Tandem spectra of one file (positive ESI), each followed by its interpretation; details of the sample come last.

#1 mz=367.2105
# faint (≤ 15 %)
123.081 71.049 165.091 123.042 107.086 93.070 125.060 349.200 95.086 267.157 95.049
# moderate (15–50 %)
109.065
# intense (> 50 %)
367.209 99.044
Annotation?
Best ion formula, uncertain: C18H32NaO6+. Confidence 0.64. Eluted at 212 s.
Peaks: 71.049 = C4H7O+; 93.070 = C7H9+; 95.049 = C6H7O+; 95.086 = C7H11+; 99.044 = C5H7O2+; 107.086 = C8H11+; 109.065 = C7H9O+; 123.042 = C5H8NaO2+; 123.081 = C8H11O+; 125.060 = C7H9O2+; 165.091 = C10H13O2+; 267.157 = C13H24NaO4+; 349.200 = C18H30NaO5+ loss of H2O; 367.209 = C18H32NaO6+ precursor

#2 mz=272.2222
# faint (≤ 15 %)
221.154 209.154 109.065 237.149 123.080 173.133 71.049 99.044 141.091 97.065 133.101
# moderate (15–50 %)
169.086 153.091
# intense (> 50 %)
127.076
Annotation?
C15H30NO3+; most likely C15H26O3 as [M+NH4]+. No structure assigned. Confidence 0.78. Eluted at 206 s.
Peaks: 71.049 = C4H7O+; 97.065 = C6H9O+; 99.044 = C5H7O2+; 109.065 = C7H9O+; 123.080 = C8H11O+; 127.076 = C7H11O2+; 133.101 = C10H13+; 141.091 = C8H13O2+; 173.133 = C13H17+ loss of C2H13NO3; 209.154 = C13H21O2+ loss of C2H9NO

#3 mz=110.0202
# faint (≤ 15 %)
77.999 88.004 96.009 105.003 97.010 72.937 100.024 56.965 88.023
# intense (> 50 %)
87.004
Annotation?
Probably not a sample metabolite as such: magnesium adduct ion, MgC2H4N3O+. This scan alone may not settle the call. Confidence 0.89. Eluted at 223 s.

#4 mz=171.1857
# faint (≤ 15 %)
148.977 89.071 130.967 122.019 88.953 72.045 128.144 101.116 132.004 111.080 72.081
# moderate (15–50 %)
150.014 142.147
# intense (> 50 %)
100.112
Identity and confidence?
C10H23N2+; most likely C10H22N2 as [M+H]+. No structure assigned. This scan alone may not settle the call. Confidence 0.83. Eluted at 225 s.
Peaks: 72.081 = C4H10N+ loss of C6H13N; 100.112 = C6H14N+ loss of C4H9N; 128.144 = C8H18N+ loss of C2H5N
Ranked candidates for C10H22N2 [M+H]+: N,N,N',N'-tetraethylethene-1,2-diamine, CCN(C=CN(CC)CC)CC: 16%; not listed: 84%

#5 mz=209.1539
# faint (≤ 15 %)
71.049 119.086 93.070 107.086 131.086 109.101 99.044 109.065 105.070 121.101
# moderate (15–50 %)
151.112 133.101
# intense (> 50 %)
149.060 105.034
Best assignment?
C13H21O2+; most likely C13H20O2 as [M+H]+. No structure assigned. Confidence 0.85. Eluted at 210 s.
Peaks: 71.049 = C4H7O+; 93.070 = C7H9+; 99.044 = C5H7O2+; 105.034 = C7H5O+; 105.070 = C8H9+; 107.086 = C8H11+; 109.065 = C7H9O+; 109.101 = C8H13+; 119.086 = C9H11+ loss of C4H10O2; 121.101 = C9H13+ loss of C4H8O2; 131.086 = C10H11+ loss of C3H10O2; 133.101 = C10H13+ loss of C3H8O2; 151.112 = C10H15O+ loss of C3H6O
Ranked candidates for C13H20O2 [M+H]+: CC(=O)C=CC12OC1(C)CCCC2(C)C: 13%; CC1=CC(=O)CC(C)(C)C1C=CC(C)O: 6%; not listed: 81%

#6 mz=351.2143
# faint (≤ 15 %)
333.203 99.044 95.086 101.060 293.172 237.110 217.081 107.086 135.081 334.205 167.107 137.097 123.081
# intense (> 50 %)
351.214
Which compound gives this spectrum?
Best ion formula, uncertain: C18H32NaO5+. Confidence 0.59. Eluted at 190 s.
Peaks: 95.086 = C7H11+; 99.044 = C5H7O2+; 101.060 = C5H9O2+; 107.086 = C8H11+; 123.081 = C8H11O+; 135.081 = C9H11O+; 137.097 = C9H13O+; 167.107 = C10H15O2+; 237.110 = C11H18NaO4+; 293.172 = C15H26NaO4+ loss of C3H6O; 333.203 = C18H30NaO4+ loss of H2O; 351.214 = C18H32NaO5+ precursor
Ranked candidates for C18H32O5 [M+Na]+: CCCCCC1CCCCCC(O)CC(O)C(O)C=CC(=O)O1: 20%; not listed: 80%

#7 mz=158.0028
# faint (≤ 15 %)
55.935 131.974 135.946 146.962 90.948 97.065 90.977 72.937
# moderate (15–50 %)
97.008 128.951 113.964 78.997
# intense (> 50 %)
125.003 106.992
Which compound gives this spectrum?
Unassigned. Eluted at 208 s.

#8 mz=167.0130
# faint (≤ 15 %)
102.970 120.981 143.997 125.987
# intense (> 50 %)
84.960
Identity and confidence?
Reads as inorganic or metal-containing ion. Confidence 0.80. Eluted at 217 s.

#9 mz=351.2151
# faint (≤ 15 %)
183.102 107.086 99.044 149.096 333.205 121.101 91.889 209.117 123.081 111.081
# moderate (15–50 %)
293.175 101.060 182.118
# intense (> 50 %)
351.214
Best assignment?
Neutral losses: H2O to 333.205. By mass alone: 149.096 C10H13O+, 123.081 C8H11O+, 121.101 C9H13+, 111.081 C7H11O+, 107.086 C8H11+, 101.060 C5H9O2+, 99.044 C5H7O2+. Eluted at 224 s.

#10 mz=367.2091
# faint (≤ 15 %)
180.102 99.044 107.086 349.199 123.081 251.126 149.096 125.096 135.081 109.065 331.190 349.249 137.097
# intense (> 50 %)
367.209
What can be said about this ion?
Best ion formula, uncertain: C18H32NaO6+. This scan alone may not settle the call. Confidence 0.80. Eluted at 200 s.
Peaks: 99.044 = C5H7O2+; 107.086 = C8H11+; 109.065 = C7H9O+; 123.081 = C8H11O+; 125.096 = C8H13O+; 135.081 = C9H11O+; 137.097 = C9H13O+; 149.096 = C10H13O+; 251.126 = C12H20NaO4+; 349.199 = C18H30NaO5+ loss of H2O; 367.209 = C18H32NaO6+ precursor

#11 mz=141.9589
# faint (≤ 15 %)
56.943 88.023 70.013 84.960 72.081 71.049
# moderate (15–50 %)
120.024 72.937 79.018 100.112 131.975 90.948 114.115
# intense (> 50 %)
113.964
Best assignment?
Probably not a sample metabolite as such: iron adduct ion, FeC3H4NO2+. Confidence 0.97. Eluted at 214 s.

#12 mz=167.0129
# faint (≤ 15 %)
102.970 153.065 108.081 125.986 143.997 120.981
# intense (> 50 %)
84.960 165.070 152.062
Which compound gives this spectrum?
Probably not a sample metabolite as such: calcium adduct ion, CaC5H7N2O2+. This scan alone may not settle the call. Confidence 0.84. Eluted at 201 s.

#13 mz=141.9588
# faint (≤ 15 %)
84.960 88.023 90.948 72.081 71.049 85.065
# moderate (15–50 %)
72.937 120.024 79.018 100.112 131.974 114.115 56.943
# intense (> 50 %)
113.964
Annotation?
Probably not a sample metabolite as such: iron adduct ion, FeC3H4NO2+. Confidence 0.97. Eluted at 201 s.

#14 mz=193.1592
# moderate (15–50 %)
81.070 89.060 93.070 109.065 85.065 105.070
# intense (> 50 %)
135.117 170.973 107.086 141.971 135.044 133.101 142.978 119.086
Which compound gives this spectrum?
By mass alone: 135.117 C10H15+, 133.101 C10H13+, 119.086 C9H11+, 109.065 C7H9O+, 107.086 C8H11+, 105.070 C8H9+, 93.070 C7H9+, 85.065 C5H9O+, 81.070 C6H9+. Eluted at 207 s.

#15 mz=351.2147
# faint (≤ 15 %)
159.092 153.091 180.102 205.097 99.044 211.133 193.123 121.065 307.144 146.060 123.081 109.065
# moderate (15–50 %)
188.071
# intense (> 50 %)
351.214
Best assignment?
Best ion formula, uncertain: C18H32NaO5+. This scan alone may not settle the call. Eluted at 213 s.
